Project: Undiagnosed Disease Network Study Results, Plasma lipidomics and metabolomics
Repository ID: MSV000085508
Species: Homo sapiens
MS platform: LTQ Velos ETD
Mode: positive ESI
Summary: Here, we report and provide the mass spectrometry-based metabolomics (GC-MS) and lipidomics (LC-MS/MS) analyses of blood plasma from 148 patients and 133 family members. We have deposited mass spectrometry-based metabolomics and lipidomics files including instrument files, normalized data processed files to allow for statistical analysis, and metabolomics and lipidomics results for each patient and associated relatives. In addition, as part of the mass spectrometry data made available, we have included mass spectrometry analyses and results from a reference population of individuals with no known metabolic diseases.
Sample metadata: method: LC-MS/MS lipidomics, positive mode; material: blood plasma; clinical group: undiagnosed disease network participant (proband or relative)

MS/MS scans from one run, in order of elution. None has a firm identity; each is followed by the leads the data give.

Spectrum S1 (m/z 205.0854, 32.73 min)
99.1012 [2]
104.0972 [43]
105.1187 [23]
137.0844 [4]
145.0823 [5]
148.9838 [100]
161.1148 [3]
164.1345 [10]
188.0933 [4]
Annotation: Ion formula probably C12H13O3+. A better scan would help confirm this. Some main peaks are unassigned, so the spectrum may be mixed.

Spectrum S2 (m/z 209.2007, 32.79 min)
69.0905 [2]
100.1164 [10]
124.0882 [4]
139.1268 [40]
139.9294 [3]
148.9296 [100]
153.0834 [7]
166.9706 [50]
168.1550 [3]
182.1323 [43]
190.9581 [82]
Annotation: Reads as siloxane background ion. A better scan would help confirm this. Confidence 0.89.

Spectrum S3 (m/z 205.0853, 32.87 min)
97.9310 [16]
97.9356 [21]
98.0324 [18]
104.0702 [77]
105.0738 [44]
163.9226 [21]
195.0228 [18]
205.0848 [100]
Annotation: Ion formula probably C12H13O3+. A better scan would help confirm this.
